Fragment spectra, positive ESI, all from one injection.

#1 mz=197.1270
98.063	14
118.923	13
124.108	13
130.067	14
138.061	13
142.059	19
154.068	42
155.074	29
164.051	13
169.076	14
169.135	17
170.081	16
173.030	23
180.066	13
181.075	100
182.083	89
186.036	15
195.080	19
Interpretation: Tentative composition C10H17N2O2+. May be an in-source fragment. Some main peaks are unassigned, so the spectrum may be mixed. tR 254 s.

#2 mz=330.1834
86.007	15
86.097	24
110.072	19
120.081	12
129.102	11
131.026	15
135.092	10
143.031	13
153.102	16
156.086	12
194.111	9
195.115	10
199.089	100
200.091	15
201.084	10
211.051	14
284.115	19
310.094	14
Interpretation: Small ions: 86.097 C5H12N+. Possible markers: 86.097 (leucine or isoleucine immonium). tR 235 s.

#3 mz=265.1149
84.079	17	C5H10N+ loss of C6H8NNaO4
91.054	26	C7H7+ loss of C4H11N2NaO4
92.062	18
103.054	25	C8H7+ loss of C3H11N2NaO4
104.056	18
110.073	15
120.080	100
121.081	32
130.067	20	C9H8N+ loss of C2H10NNaO4
130.084	19
132.043	16
133.061	19
144.080	14
147.090	15
159.091	14
175.085	19
203.082	16
244.163	27
Interpretation: Tentative composition C11H18N2NaO4+. This ion alone may not settle the call. tR 136 s.

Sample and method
Source given for the study: environmental samples
Instrument: maXis
Preparation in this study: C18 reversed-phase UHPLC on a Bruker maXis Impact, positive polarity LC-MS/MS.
Setting: cave
Material: bacterial isolate
Title: Cave Bacteria Metabolic Profiling
